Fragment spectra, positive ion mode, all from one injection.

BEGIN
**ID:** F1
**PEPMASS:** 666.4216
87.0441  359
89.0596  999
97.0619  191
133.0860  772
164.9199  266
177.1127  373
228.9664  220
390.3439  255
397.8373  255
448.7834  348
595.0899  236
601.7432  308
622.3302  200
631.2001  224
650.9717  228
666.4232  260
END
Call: Low-mass fragments fit 89.0596 C4H9O2+, 87.0441 C4H7O2+. tR 0.0 min. Collision energy 35.

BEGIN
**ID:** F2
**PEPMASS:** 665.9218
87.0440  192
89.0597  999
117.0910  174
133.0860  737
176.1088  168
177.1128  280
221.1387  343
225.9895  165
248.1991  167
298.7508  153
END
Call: Low-mass fragments fit 117.0910 C6H13O2+, 89.0597 C4H9O2+, 87.0440 C4H7O2+. The spectrum may be mixed. tR 0.1 min. Collision energy 35.

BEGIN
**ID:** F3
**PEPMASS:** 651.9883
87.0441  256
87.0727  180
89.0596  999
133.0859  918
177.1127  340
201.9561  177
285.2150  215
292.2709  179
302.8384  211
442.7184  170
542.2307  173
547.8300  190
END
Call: Low-mass fragments fit 89.0596 C4H9O2+, 87.0441 C4H7O2+. The spectrum may be mixed. tR 0.1 min. Collision energy 35.

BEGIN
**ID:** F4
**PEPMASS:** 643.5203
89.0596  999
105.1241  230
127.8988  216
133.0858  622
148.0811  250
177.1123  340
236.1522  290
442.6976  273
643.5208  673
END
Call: Low-mass fragments fit 89.0596 C4H9O2+. The spectrum may be mixed. tR 0.1 min. Collision energy 35.

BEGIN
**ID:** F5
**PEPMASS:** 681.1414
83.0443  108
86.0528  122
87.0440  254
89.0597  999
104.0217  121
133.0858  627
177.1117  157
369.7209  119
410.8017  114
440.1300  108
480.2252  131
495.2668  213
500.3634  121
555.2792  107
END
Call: Low-mass fragments fit 89.0597 C4H9O2+, 87.0440 C4H7O2+. The spectrum may be mixed. tR 0.1 min. Collision energy 35.

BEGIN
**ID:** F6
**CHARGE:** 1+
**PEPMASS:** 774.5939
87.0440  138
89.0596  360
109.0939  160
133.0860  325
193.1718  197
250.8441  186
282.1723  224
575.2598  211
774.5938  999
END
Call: Tentative composition C39H84NO13+. This scan alone may not settle the call. The spectrum may be mixed. tR 0.1 min. Collision energy 35.

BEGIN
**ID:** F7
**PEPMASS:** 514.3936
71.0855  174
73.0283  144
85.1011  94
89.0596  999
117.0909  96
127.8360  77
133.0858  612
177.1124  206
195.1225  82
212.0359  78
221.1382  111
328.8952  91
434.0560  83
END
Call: Ion C25H56NO9+, likely [M+NH4]+ of C25H52O9; structure open. This scan alone may not settle the call. The spectrum may be mixed. tR 0.1 min. Collision energy 35.
Candidates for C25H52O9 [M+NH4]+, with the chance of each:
- CCCCCCCCCOCCOCCOCCOCCOCCOCCOCCOCCO 44%
- none of these 56%

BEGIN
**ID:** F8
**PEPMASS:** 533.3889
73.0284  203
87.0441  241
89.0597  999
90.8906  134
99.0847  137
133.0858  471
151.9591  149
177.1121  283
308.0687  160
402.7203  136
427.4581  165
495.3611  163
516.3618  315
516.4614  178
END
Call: Losses from the precursor: NH3 to 516.3618. Low-mass fragments fit 89.0597 C4H9O2+, 87.0441 C4H7O2+, 73.0284 C3H5O2+. The spectrum may be mixed. tR 0.1 min. Collision energy 35.

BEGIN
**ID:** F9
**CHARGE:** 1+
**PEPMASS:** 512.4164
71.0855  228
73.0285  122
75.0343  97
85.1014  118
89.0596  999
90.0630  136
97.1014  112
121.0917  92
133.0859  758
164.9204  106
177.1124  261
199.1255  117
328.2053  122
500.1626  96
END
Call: Ion C26H58NO8+, likely [M+NH4]+ of C26H54O8; structure open. Class: Organooxygen compounds. tR 0.2 min. Collision energy 35.
Candidates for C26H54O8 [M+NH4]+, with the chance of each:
- Dodecylheptaglycol, CCCCCCCCCCCCOCCOCCOCCOCCOCCOCCOCCO 30%
- CCCCCCCCCCC(C)OCCOCCOCCOCCOCCOCCOCCO (in silico) 5%
- none of these 65%

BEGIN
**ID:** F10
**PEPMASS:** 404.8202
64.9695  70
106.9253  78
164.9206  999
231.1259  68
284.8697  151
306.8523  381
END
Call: Reads as inorganic or metal-containing ion. tR 0.2 min. Collision energy 35.

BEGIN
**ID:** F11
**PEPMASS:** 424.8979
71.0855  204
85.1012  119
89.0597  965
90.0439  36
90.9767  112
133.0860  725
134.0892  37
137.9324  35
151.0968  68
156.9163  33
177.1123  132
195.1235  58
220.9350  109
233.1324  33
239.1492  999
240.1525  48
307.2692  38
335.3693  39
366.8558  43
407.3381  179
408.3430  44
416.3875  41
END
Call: Low-mass fragments fit 151.0968 C6H15O4+, 89.0597 C4H9O2+, 85.1012 C6H13+, 71.0855 C5H11+. The spectrum may be mixed. tR 0.2 min. Collision energy 35.

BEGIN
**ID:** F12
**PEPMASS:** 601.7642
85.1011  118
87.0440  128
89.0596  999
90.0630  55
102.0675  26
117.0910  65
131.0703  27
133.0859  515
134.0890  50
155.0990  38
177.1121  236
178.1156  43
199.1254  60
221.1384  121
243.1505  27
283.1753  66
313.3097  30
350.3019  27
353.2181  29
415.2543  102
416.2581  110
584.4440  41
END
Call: Low-mass fragments fit 117.0910 C6H13O2+, 89.0596 C4H9O2+, 87.0440 C4H7O2+, 85.1011 C6H13+. tR 0.2 min. Collision energy 35.

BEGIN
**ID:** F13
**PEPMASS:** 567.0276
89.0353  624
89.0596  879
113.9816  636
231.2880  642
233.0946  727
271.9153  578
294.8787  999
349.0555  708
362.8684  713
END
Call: Reads as inorganic or metal-containing ion. This scan alone may not settle the call. tR 0.2 min. Collision energy 35.

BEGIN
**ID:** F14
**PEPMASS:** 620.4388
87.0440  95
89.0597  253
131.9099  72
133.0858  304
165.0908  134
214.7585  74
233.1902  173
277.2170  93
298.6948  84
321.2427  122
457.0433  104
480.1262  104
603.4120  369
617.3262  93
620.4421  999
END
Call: Losses from the precursor: NH3 to 603.4120. Low-mass fragments fit 89.0597 C4H9O2+, 87.0440 C4H7O2+. tR 0.3 min. Collision energy 35.

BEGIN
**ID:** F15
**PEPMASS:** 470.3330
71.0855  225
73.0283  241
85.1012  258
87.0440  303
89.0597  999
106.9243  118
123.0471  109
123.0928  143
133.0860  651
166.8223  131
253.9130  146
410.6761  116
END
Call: Assigned ions: 89.0597 C4H9O2+, 87.0440 C4H7O2+. Tentative composition C22H48NO9+. tR 0.3 min. Collision energy 35.
Candidates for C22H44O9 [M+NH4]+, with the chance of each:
- CCCCCCOCCOCCOCCOCCOCCOCCOCCOC(C)=O 13%
- CCCCCCOCCOCCOCCOCCOCCOCCOCCC(=O)OC 7%
- none of these 80%

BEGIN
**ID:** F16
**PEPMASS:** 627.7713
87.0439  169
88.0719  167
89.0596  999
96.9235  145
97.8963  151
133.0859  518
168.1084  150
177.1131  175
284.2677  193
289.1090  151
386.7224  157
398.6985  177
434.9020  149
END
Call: Low-mass fragments fit 89.0596 C4H9O2+, 87.0439 C4H7O2+. The spectrum may be mixed. tR 0.3 min. Collision energy 35.

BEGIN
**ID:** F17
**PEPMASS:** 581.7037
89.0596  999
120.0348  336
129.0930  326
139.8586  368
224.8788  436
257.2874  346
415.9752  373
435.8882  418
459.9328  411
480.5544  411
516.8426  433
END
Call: Reads as inorganic or metal-containing ion. tR 0.3 min. Collision energy 35.

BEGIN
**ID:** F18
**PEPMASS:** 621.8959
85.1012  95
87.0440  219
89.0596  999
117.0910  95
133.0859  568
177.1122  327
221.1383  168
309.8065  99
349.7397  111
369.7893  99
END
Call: Low-mass fragments fit 117.0910 C6H13O2+, 89.0596 C4H9O2+, 87.0440 C4H7O2+, 85.1012 C6H13+. The spectrum may be mixed. tR 0.3 min. Collision energy 35.

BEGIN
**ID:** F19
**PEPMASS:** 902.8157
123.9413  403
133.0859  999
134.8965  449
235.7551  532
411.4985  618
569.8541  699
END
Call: Tentative composition C57H108NO6+. Much of the strong signal is not assigned to this ion. tR 0.3 min. Collision energy 35.

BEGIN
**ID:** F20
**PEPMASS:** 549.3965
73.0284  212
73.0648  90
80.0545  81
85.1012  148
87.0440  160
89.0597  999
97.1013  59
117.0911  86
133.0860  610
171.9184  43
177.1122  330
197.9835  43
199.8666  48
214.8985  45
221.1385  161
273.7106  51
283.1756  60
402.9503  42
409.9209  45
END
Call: Low-mass fragments fit 89.0597 C4H9O2+, 87.0440 C4H7O2+, 85.1012 C6H13+, 73.0648 C4H9O+, 73.0284 C3H5O2+. The spectrum may be mixed. tR 0.3 min. Collision energy 35.

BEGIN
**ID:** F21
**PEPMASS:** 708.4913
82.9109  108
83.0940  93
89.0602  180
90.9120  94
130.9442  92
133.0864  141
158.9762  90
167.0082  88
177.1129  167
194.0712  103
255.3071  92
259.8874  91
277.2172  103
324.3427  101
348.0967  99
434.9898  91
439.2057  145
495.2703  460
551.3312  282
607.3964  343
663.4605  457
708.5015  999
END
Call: Tentative composition C36H70NO12+. This scan alone may not settle the call. tR 0.3 min. Collision energy 35.

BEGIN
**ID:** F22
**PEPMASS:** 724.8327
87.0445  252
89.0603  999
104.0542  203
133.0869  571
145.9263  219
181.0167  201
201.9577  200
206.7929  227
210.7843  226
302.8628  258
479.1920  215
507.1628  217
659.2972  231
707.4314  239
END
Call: Low-mass fragments fit 89.0603 C4H9O2+, 87.0445 C4H7O2+. tR 0.3 min. Collision energy 35.

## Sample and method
Organism: Homo sapiens
Acquired on: Obitrap ID-X Tribrid
Run details: clinical group: deceased body donor; method: reversed-phase C18, positive ESI, lipidomics; decomposition stage: Fresh; material: tibial bone; time: 2-10 days (fresh, pre-placement)
Dataset: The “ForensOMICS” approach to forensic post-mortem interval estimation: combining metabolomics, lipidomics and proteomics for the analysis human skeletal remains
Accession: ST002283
